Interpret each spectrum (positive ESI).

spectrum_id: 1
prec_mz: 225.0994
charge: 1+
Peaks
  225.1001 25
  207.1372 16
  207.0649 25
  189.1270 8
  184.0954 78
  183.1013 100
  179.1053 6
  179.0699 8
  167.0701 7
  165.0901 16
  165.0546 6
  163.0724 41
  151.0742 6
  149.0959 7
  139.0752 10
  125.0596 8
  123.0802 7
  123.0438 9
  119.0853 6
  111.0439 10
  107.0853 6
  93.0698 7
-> Low-mass fragments fit 167.0701 C9H11O3+, 149.0959 C10H13O+, 123.0802 C8H11O+, 119.0853 C9H11+, 107.0853 C8H11+, 93.0698 C7H9+. tR 3.5 min.

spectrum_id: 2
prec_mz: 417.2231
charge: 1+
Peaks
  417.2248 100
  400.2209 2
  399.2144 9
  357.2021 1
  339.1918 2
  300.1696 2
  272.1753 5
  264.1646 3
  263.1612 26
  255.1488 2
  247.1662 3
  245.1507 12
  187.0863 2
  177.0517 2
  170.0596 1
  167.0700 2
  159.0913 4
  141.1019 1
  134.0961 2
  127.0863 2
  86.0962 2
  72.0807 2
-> C22H34NaO6+; most likely C22H34O6 as [M+Na]+. No structure assigned. Confidence 0.88. tR 3.6 min.
Annotated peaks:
167.0700 = C9H11O3+
177.0517 = C8H10NaO3+
245.1507 = C14H22NaO2+ (C8H12O4 lost)
247.1662 = C14H24NaO2+ (C8H10O4 lost)
263.1612 = C14H24NaO3+ (C8H10O3 lost)
339.1918 = C20H28NaO3+ (C2H6O3 lost)
357.2021 = C20H30NaO4+ (C2H4O2 lost)
399.2144 = C22H32NaO5+ (H2O lost)
417.2248 = precursor

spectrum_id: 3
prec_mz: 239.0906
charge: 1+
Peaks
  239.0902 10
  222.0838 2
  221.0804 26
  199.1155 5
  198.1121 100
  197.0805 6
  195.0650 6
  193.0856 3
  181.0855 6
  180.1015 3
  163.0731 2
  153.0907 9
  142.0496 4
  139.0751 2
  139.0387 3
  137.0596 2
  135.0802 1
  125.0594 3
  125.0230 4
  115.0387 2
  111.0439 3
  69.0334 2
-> C12H15O5+; most likely C12H14O5 as [M+H]+. No structure assigned. Much of the strong signal is not assigned to this ion. tR 3.6 min.

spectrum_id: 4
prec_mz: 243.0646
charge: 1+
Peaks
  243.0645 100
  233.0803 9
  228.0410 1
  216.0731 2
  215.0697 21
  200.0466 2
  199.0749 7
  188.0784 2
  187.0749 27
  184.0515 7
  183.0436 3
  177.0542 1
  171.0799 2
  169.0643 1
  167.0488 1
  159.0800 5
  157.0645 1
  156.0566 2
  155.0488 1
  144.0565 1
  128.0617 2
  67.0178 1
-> C14H11O4+; most likely C14H10O4 as [M+H]+. No structure assigned. Confidence 0.90. tR 3.5 min.
Annotated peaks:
67.0178 = C4H3O+ (C10H8O3 lost)
155.0488 = C11H7O+ (C3H4O3 lost)
157.0645 = C11H9O+ (C3H2O3 lost)
159.0800 = C11H11O+ (C3O3 lost)
167.0488 = C12H7O+ (C2H4O3 lost)
169.0643 = C12H9O+ (C2H2O3 lost)
171.0799 = C12H11O+ (C2O3 lost)
177.0542 = C10H9O3+ (C4H2O lost)
183.0436 = C12H7O2+ (C2H4O2 lost)
184.0515 = C12H8O2+•
187.0749 = C12H11O2+ (C2O2 lost)
199.0749 = C13H11O2+ (CO2 lost)
215.0697 = C13H11O3+ (CO lost)
243.0645 = precursor

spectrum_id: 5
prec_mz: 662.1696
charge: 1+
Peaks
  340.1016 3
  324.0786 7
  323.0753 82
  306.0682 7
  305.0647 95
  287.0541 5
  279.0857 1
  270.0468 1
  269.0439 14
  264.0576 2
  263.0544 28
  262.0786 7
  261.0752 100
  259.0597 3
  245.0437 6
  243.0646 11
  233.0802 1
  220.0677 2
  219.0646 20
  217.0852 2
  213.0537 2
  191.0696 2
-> C30H32NO16+; most likely C15H14O8 as [2M+NH4]+. No structure assigned. Another ion of the same compound would help confirm this. Confidence 0.71. tR 3.5 min.
Annotated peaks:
219.0646 = C12H11O4+
243.0646 = C14H11O4+
245.0437 = C13H9O5+
261.0752 = C14H13O5+
263.0544 = C13H11O6+
269.0439 = C15H9O5+
287.0541 = C15H11O6+
305.0647 = C15H13O7+
323.0753 = C15H15O8+

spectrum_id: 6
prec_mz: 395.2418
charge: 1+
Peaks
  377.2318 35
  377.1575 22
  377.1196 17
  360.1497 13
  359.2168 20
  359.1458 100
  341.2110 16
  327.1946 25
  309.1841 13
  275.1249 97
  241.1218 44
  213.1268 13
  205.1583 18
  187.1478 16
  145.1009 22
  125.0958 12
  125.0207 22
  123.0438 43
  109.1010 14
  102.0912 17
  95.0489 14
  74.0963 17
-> Ion formula C22H35O6+; adduct and structure open. This scan alone may not settle the call. Much of the strong signal is not assigned to this ion. tR 3.6 min.

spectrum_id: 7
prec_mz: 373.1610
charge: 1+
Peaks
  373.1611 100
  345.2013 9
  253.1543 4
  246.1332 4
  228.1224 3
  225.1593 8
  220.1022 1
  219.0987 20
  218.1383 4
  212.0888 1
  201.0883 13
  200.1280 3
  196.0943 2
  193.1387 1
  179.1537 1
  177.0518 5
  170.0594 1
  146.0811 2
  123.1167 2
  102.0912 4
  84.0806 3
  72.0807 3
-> Low-mass fragments fit 146.0811 C6H12NO3+, 123.1167 C9H15+, 102.0912 C5H12NO+, 84.0806 C5H10N+, 72.0807 C4H10N+. tR 3.5 min.

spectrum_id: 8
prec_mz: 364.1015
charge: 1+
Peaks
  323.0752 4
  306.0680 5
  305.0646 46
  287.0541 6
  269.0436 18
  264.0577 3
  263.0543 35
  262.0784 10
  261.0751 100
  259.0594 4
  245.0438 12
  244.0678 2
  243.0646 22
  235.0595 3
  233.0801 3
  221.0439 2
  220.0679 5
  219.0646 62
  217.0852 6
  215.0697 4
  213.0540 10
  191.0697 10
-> Tentative composition C17H18NO8+. Confidence 0.77. tR 3.6 min.
Annotated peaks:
191.0697 = C11H11O3+ (C6H7NO5 lost)
213.0540 = C13H9O3+ (C4H9NO5 lost)
217.0852 = C13H13O3+ (C4H5NO5 lost)
219.0646 = C12H11O4+ (C5H7NO4 lost)
243.0646 = C14H11O4+ (C3H7NO4 lost)
245.0438 = C13H9O5+ (C4H9NO3 lost)
261.0751 = C14H13O5+ (C3H5NO3 lost)
263.0543 = C13H11O6+ (C4H7NO2 lost)
269.0436 = C15H9O5+ (C2H9NO3 lost)
287.0541 = C15H11O6+ (C2H7NO2 lost)
305.0646 = C15H13O7+ (C2H5NO lost)

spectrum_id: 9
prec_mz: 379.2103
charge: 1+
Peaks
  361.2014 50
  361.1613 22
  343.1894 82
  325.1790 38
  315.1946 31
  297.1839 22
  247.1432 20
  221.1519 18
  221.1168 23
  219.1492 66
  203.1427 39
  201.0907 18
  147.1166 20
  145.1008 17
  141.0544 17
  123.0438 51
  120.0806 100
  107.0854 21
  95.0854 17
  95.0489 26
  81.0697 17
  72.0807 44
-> Losses from the precursor: 2 H2O to 343.1894, 3 H2O to 325.1790, CH2O2 + H2O to 315.1946. Low-mass fragments fit 147.1166 C11H15+, 145.1008 C11H13+, 141.0544 C7H9O3+, 123.0438 C7H7O2+, 120.0806 C8H10N+, 107.0854 C8H11+, 95.0854 C7H11+, 95.0489 C6H7O+, 81.0697 C6H9+, 72.0807 C4H10N+. Possible markers: 120.0806 (phenylalanine immonium). tR 3.5 min.

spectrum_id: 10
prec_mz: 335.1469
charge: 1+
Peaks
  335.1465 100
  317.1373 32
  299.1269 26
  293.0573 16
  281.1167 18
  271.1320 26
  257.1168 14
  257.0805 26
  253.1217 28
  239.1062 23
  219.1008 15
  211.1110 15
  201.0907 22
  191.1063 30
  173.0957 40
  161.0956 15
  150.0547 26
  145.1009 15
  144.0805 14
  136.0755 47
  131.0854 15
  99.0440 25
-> Tentative composition C18H23O6+. This scan alone may not settle the call. Confidence 0.78. tR 3.4 min.
Annotated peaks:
99.0440 = C5H7O2+
131.0854 = C10H11+
145.1009 = C11H13+ (C7H10O6 lost)
161.0956 = C11H13O+ (C7H10O5 lost)
173.0957 = C12H13O+ (C6H10O5 lost)
191.1063 = C12H15O2+ (C6H8O4 lost)
201.0907 = C13H13O2+ (C5H10O4 lost)
211.1110 = C15H15O+ (C3H8O5 lost)
219.1008 = C13H15O3+ (C5H8O3 lost)
239.1062 = C16H15O2+ (C2H8O4 lost)
253.1217 = C17H17O2+ (CH6O4 lost)
257.0805 = C15H13O4+ (C3H10O2 lost)
257.1168 = C16H17O3+ (C2H6O3 lost)
271.1320 = C17H19O3+ (CH2O2 + H2O lost)
281.1167 = C18H17O3+ (3 H2O lost)
299.1269 = C18H19O4+ (2 H2O lost)
317.1373 = C18H21O5+ (H2O lost)
335.1465 = precursor

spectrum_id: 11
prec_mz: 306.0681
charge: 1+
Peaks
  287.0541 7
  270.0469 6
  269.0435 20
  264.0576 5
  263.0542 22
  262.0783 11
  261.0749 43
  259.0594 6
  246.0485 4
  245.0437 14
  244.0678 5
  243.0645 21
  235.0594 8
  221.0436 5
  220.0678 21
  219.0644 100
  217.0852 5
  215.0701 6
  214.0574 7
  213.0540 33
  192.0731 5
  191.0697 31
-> C15H13O7+; most likely C15H12O7 as [M+H]+. No structure assigned. What was isolated is the M+1 isotope of that ion. Confidence 0.80. tR 3.6 min.

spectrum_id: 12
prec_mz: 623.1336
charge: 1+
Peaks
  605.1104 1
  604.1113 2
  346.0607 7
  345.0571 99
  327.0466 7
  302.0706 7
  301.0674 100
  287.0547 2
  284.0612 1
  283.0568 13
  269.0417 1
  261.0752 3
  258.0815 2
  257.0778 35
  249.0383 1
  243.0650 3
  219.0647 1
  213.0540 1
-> Tentative composition C29H28NaO14+. Another ion of the same compound would help confirm this. Confidence 0.71. tR 3.5 min.
Annotated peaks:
257.0778 = C13H14NaO4+
283.0568 = C14H12NaO5+
301.0674 = C14H14NaO6+
327.0466 = C15H12NaO7+
345.0571 = C15H14NaO8+

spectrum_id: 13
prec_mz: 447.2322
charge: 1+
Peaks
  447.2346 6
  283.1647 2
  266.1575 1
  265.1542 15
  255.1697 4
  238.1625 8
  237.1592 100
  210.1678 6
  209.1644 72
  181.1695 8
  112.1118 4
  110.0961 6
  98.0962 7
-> Formula candidates: C20H35N2O9+ (85% of fragment height). Assuming C20H35N2O9+: assigned ions: 265.1542 C14H21N2O3+, 237.1592 C13H21N2O2+, 209.1644 C12H21N2O+, 181.1695 C11H21N2+, 110.0961 C7H12N+, 98.0962 C6H12N+. tR 3.6 min.

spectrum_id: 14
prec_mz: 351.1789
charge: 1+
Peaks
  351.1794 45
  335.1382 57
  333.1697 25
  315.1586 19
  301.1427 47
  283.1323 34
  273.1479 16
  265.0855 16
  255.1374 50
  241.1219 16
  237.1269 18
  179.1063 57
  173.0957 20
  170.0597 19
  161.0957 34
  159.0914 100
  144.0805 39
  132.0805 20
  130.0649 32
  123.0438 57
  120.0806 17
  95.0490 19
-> Losses from the precursor: H2O to 333.1697, 2 H2O to 315.1586. Low-mass fragments fit 159.0914 C10H11N2+, 144.0805 C10H10N+, 132.0805 C9H10N+, 130.0649 C9H8N+, 123.0438 C7H7O2+, 120.0806 C8H10N+, 95.0490 C6H7O+. Possible markers: 159.0914 (tryptophan immonium), 130.0649 (indole methylene), 120.0806 (phenylalanine immonium). tR 3.5 min.

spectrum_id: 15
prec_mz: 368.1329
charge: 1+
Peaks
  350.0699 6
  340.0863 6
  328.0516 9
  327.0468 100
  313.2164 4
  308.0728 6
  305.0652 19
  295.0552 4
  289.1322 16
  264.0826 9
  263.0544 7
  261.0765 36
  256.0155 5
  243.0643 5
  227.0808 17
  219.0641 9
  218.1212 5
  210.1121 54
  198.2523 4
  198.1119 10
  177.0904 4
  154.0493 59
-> Tentative composition C17H22NO8+. This scan alone may not settle the call. tR 3.6 min.

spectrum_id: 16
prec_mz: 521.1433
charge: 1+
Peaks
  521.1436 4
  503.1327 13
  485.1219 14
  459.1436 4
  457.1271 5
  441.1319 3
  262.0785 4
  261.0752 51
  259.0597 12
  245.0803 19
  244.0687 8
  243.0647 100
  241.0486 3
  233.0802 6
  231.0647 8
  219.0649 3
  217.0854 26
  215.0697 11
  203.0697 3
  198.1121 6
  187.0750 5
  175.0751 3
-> Tentative composition C28H25O10+. Confidence 0.81. tR 3.5 min.
Annotated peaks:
187.0750 = C12H11O2+
215.0697 = C13H11O3+
217.0854 = C13H13O3+
231.0647 = C13H11O4+
233.0802 = C13H13O4+
243.0647 = C14H11O4+
245.0803 = C14H13O4+
259.0597 = C14H11O5+
261.0752 = C14H13O5+
457.1271 = C27H21O7+ (CH2O2 + H2O lost)
485.1219 = C28H21O8+ (2 H2O lost)
503.1327 = C28H23O9+ (H2O lost)
521.1436 = precursor

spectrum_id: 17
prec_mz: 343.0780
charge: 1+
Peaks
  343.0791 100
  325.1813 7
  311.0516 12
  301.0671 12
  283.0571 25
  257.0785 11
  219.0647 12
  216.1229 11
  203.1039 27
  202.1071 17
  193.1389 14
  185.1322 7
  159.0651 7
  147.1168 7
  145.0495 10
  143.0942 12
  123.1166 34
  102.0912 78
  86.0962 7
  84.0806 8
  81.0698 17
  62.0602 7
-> Losses from the precursor: CH4O to 311.0516, C2H2O to 301.0671, C2H4O2 to 283.0571, C3H2O3 to 257.0785. Low-mass fragments fit 159.0651 C7H11O4+, 145.0495 C6H9O4+, 123.1166 C9H15+, 102.0912 C5H12NO+, 86.0962 C5H12N+, 84.0806 C5H10N+, 81.0698 C6H9+, 62.0602 C2H8NO+. tR 3.4 min.

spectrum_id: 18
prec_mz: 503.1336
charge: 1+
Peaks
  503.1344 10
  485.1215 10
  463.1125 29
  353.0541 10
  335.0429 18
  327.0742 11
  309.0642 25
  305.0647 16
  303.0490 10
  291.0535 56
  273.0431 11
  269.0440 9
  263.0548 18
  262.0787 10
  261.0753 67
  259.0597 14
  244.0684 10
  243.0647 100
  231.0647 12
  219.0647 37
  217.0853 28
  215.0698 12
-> C28H23O9+; most likely C28H22O9 as [M+H]+. No structure assigned. Confidence 0.77. tR 3.5 min.
Annotated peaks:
215.0698 = C13H11O3+
217.0853 = C13H13O3+
219.0647 = C12H11O4+
231.0647 = C13H11O4+
243.0647 = C14H11O4+
259.0597 = C14H11O5+
261.0753 = C14H13O5+
263.0548 = C13H11O6+
269.0440 = C15H9O5+
303.0490 = C15H11O7+
305.0647 = C15H13O7+ (C13H10O2 lost)
485.1215 = C28H21O8+ (H2O lost)
503.1344 = precursor

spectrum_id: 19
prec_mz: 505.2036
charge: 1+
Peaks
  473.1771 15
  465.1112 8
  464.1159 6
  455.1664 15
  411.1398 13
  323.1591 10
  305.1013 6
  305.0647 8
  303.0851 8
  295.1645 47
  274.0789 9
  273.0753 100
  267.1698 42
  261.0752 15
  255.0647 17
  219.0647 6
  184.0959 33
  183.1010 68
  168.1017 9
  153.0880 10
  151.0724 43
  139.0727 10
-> Losses from the precursor: CH4O to 473.1771. Low-mass fragments fit 168.1017 C9H14NO2+. tR 3.6 min.

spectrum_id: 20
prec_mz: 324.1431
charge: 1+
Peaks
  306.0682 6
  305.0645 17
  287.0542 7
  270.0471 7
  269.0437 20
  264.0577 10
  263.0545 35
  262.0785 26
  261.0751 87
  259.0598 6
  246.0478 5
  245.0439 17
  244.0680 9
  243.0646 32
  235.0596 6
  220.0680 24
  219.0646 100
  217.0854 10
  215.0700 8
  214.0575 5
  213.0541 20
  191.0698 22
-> Tentative composition C16H22NO6+. Confidence 0.68. tR 3.5 min.
Annotated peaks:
191.0698 = C11H11O3+ (C5H11NO3 lost)
213.0541 = C13H9O3+ (C3H13NO3 lost)
215.0700 = C13H11O3+ (C3H11NO3 lost)
217.0854 = C13H13O3+ (C3H9NO3 lost)
219.0646 = C12H11O4+ (C4H11NO2 lost)
235.0596 = C12H11O5+ (C4H11NO lost)
243.0646 = C14H11O4+ (C2H11NO2 lost)
261.0751 = C14H13O5+ (C2H9NO lost)

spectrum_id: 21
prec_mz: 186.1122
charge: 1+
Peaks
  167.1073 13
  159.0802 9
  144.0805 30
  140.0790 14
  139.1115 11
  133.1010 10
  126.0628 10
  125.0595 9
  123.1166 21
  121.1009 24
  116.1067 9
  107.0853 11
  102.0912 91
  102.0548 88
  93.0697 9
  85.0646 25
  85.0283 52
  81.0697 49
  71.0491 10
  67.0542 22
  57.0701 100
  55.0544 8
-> C9H16NO3+; most likely C9H15NO3 as [M+H]+. No structure assigned. Confidence 0.81. tR 3.5 min.
Annotated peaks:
55.0544 = C4H7+ (C5H9NO3 lost)
57.0701 = C4H9+ (C5H7NO3 lost)
67.0542 = C5H7+ (C4H9NO3 lost)
71.0491 = C4H7O+ (C5H9NO2 lost)
81.0697 = C6H9+ (C3H7NO3 lost)
85.0283 = C4H5O2+ (C5H11NO lost)
85.0646 = C5H9O+ (C4H7NO2 lost)
93.0697 = C7H9+ (C2H7NO3 lost)
102.0548 = C4H8NO2+ (C5H8O lost)
102.0912 = C5H12NO+ (C4H4O2 lost)
107.0853 = C8H11+ (CH5NO3 lost)
116.1067 = C6H14NO+ (C3H2O2 lost)
125.0595 = C7H9O2+ (C2H7NO lost)
Candidates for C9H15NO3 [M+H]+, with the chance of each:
CC(=O)CC(=O)NC(=O)CC(C)C (in silico) (0.07)
2-methyl-N-(3-oxobutanoyl)butanamide, CCC(C)C(=O)NC(=O)CC(C)=O (0.06)
N-(3-oxobutanoyl)pentanamide, CCCCC(=O)NC(=O)CC(C)=O (0.04)
something else (0.83)

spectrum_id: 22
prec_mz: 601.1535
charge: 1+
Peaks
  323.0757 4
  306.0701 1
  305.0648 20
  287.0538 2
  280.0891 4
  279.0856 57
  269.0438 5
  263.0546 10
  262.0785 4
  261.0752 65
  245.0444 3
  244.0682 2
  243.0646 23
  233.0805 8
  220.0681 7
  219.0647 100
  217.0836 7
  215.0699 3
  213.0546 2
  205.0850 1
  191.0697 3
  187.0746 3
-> Tentative composition C29H29O14+. Confidence 0.80. tR 3.6 min.
Annotated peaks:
219.0647 = C12H11O4+
233.0805 = C13H13O4+
243.0646 = C14H11O4+
261.0752 = C14H13O5+
263.0546 = C13H11O6+
269.0438 = C15H9O5+
279.0856 = C14H15O6+
305.0648 = C15H13O7+

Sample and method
Species: Alternaria
MS platform: Q Exactive
Study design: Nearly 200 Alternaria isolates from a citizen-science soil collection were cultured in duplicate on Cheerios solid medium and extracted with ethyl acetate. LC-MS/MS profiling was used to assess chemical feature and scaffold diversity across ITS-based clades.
Extract: ethyl acetate
Method: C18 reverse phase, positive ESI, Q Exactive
Material: fungal culture extract
Time: 3 weeks
Study: Chemical and Genetic Fungal Diversity
Repository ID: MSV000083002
